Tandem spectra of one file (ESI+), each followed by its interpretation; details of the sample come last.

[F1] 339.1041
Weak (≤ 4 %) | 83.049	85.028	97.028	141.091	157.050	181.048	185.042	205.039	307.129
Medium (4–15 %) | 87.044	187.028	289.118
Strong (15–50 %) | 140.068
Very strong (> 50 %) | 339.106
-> Best ion formula, uncertain: C14H20NaO8+. A better scan would help confirm this. Retention time: 0.7 min.

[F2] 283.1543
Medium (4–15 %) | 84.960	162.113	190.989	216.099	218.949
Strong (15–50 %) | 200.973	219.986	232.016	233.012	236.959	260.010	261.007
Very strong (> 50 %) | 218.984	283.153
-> Best ion formula, uncertain: C15H23O5+. A better scan would help confirm this. Some main peaks are unassigned, so the spectrum may be mixed. Retention time: 0.2 min.

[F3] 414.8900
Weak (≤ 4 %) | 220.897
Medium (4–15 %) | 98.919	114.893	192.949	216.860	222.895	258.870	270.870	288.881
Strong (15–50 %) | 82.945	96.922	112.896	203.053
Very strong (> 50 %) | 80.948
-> Likely inorganic or metal-containing ion. Retention time: 0.3 min.

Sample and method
Sample origin: Homo sapiens
Mass spectrometer: Q Exactive
Method: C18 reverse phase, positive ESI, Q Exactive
Material: oral cavity swab
Time: day 5
Extract: ethanol-water (9:1)
